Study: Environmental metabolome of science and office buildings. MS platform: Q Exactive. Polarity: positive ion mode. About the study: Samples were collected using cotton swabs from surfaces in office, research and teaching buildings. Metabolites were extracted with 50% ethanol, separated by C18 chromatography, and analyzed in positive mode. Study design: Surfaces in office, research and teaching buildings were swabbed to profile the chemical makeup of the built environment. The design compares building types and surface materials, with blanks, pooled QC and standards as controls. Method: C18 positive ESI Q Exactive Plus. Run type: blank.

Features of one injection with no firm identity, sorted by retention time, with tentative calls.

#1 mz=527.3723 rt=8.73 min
Top	95.0855 [C7H11+], 151.1117 [C10H15O+], 187.1481 [C14H19+]
High	109.1012 [C8H13+], 133.1011 [C10H13+], 175.1483 [C13H19+], 189.1636 [C14H21+], 201.1636 [C15H21+], 269.2263 [C20H29+], 467.3513 [C31H47O3+ (loss of C2H4O2)], 527.3754 [precursor]
Mid	57.0702 [C4H9+], 67.0543 [C5H7+], 71.0855 [C5H11+], 81.0699 [C6H9+], 83.0855 [C6H11+], 89.0596, 93.0698 [C7H9+], 95.0491 [C6H7O+], 97.1012 [C7H13+], 107.0854 [C8H11+], 119.0855 [C9H11+], 121.1013, 123.1167 [C9H15+], 125.0959, 145.1011 [C11H13+], 161.1320 [C12H17+], 173.1322 [C13H17+], 199.1486 [C15H19+], 203.1794 [C15H23+], 215.1794 [C16H23+], 227.1275 [C12H19O4+], 311.2941 [C20H39O2+], 389.3191 [C29H41+], 407.3306 [C29H43O+], 449.3419 [C31H45O2+ (loss of C2H6O3)]
Composition C33H51O5+; not identified further. A better scan would help confirm this. Confidence 0.92.

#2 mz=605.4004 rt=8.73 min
Top	605.4010 [precursor]
Mid	81.0699 [C6H9+], 95.0855 [C7H11+], 249.1098 [C12H18NaO4+], 263.1255 [C13H20NaO4+], 449.3233 [C25H46NaO5+]
Low	57.0702 [C4H9+], 67.0541 [C5H7+], 69.0696 [C5H9+], 71.0856 [C5H11+], 83.0857 [C6H11+], 85.1009 [C6H13+], 93.0699 [C7H9+], 95.0487 [C6H7O+], 97.1009 [C7H13+], 107.0855 [C8H11+], 109.0642 [C7H9O+], 109.1012 [C8H13+], 111.0800 [C7H11O+], 119.0850 [C9H11+], 121.1011, 123.0798 [C8H11O+], 125.0954, 135.1160 [C10H15+], 147.1159 [C11H15+], 149.0956 [C10H13O+], 149.1317 [C11H17+], 183.1012 [C10H15O3+], 235.0942 [C11H16NaO4+], 247.1293, 264.2682, 305.1722 [C16H26NaO4+], 307.1490, 313.2709, 349.1618 [C17H26NaO6+], 587.3910 [C33H56NaO7+ (loss of H2O)]
Best ion formula, uncertain: C33H58NaO8+. Confidence 0.59.

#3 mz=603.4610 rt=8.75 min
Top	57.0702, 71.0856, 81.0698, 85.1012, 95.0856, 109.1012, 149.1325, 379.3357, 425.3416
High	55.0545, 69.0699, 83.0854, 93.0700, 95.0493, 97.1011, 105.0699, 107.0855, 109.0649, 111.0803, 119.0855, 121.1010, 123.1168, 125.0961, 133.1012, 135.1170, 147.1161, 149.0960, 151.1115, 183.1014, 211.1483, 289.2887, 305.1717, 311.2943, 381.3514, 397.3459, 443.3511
Candidate ion formulas, none certain: C37H63O6+ (score 0.84, explains 96%). Top candidate: [M+H]+ of C37H62O6. Under C37H63O6+: fragments: 443.3511 C29H47O3+, 425.3416 C29H45O2+, 397.3459 C28H45O+, 381.3514 C28H45+, 379.3357 C28H43+, 311.2943 C20H39O2+, 289.2887 C21H37+, 211.1483 C16H19+, 183.1014 C10H15O3+, 151.1115 C10H15O+, 149.1325 C11H17+, 149.0960 C10H13O+, 147.1161 C11H15+, 135.1170 C10H15+, 133.1012 C10H13+, 123.1168 C9H15+, 119.0855 C9H11+, 111.0803 C7H11O+, 109.1012 C8H13+, 109.0649 C7H9O+, 107.0855 C8H11+, 105.0699 C8H9+, 97.1011 C7H13+, 95.0856 C7H11+, 95.0493 C6H7O+, 93.0700 C7H9+, 85.1012 C6H13+, 83.0854 C6H11+, 81.0698 C6H9+, 71.0856 C5H11+, 69.0699 C5H9+, 57.0702 C4H9+, 55.0545 C4H7+.

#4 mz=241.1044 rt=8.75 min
Top	241.1043 [precursor]
High	200.2008
Mid	57.0701 [C4H9+], 67.0543 [C5H7+], 69.0698 [C5H9+], 71.0492 [C4H7O+], 81.0699 [C6H9+], 83.0854 [C6H11+], 85.0648 [C5H9O+], 93.0698 [C7H9+], 95.0490 [C6H7O+], 95.0856 [C7H11+], 97.0648 [C6H9O+], 99.0441 [C5H7O2+], 99.0803 [C6H11O+], 105.0695 [C8H9+], 107.0855 [C8H11+], 109.1011 [C8H13+], 111.0440 [C6H7O2+], 111.0804 [C7H11O+], 121.1010, 123.1165 [C9H15+], 125.0964, 135.1165, 139.1117 [C9H15O+], 147.1166, 181.0490, 200.2373, 203.1274, 205.1221, 218.9832, 223.1317, 223.1692
Low	55.0546 [C4H7+], 119.0853 [C9H11+], 183.1015 [C10H15O3+ (loss of H3NaO2)]
Best ion formula, uncertain: C10H18NaO5+. Confidence 0.73.

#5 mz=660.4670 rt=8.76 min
Top	213.1120 [C11H17O4+], 227.1276 [C12H19O4+], 387.2009 [C19H31O8+]
High	83.0855 [C6H11+], 125.0960, 143.0702 [C7H11O3+], 175.0965 [C8H15O4+], 189.1120 [C9H17O4+], 199.0965 [C10H15O4+], 369.1903, 469.3522 [C27H49O6+], 483.3677 [C28H51O6+], 625.4301 [C35H61O9+ (loss of H2O + NH3)]
Mid	55.0545 [C4H7+], 57.0702 [C4H9+], 67.0544 [C5H7+], 69.0699 [C5H9+], 71.0856 [C5H11+], 81.0699 [C6H9+], 85.1012 [C6H13+], 95.0854 [C7H11+], 97.0648 [C6H9O+], 97.1012 [C7H13+], 107.0855 [C8H11+], 109.1011 [C8H13+], 111.0804 [C7H11O+], 125.0596 [C7H9O2+], 139.0753 [C8H11O2+], 157.0860 [C8H13O3+], 161.0808 [C7H13O4+], 228.1310, 231.1225 [C11H19O5+], 245.1382 [C12H21O5+], 313.2734 [C19H37O3+], 455.3357 [C26H47O6+], 626.4332
Best ion formula, uncertain: C35H66NO10+.

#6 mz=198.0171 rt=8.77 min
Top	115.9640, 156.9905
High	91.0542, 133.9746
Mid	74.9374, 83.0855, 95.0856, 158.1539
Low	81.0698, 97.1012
No confident match or formula.

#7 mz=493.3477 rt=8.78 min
Top	493.3470 [precursor]
High	453.3333
Mid	57.0702 [C4H9+], 69.0698 [C5H9+], 71.0855 [C5H11+], 81.0699 [C6H9+], 83.0856 [C6H11+], 85.1011 [C6H13+], 93.0700 [C7H9+], 95.0488 [C6H7O+], 95.0855 [C7H11+], 97.0648 [C6H9O+], 97.1012 [C7H13+], 107.0854 [C8H11+], 109.0648 [C7H9O+], 109.1010 [C8H13+], 111.0803 [C7H11O+], 121.0649 [C8H9O+], 125.0597 [C7H9O2+], 125.0963, 135.0806 [C9H11O+], 149.0960 [C10H13O+], 153.0908 [C9H13O2+], 159.1167 [C12H15+], 161.0961 [C11H13O+], 181.0835 [C8H14NaO3+], 219.1380 [C14H19O2+], 311.2939 [C20H39O2+]
Low	67.0541 [C5H7+], 105.0697 [C8H9+], 119.0856 [C9H11+], 133.1012 [C10H13+], 135.1167 [C10H15+], 167.1063 [C10H15O2+], 177.1272 [C12H17O+], 201.1278 [C14H17O+]
Best ion formula, uncertain: C27H50NaO6+. A better scan would help confirm this. Confidence 0.74.

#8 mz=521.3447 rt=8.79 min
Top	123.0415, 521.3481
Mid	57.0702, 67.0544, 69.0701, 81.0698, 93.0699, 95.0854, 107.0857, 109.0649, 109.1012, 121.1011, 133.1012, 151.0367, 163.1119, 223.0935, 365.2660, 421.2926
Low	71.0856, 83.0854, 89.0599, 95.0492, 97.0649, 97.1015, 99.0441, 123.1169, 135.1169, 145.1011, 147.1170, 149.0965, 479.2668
Low-mass fragments fit 163.1119 C11H15O+, 133.1012 C10H13+, 109.1012 C8H13+, 109.0649 C7H9O+, 107.0857 C8H11+, 95.0854 C7H11+, 93.0699 C7H9+, 81.0698 C6H9+, 69.0701 C5H9+, 67.0544 C5H7+, 57.0702 C4H9+. Candidate ion formulas, none certain: C28H50NaO7+ (score 0.31, explains 100%).
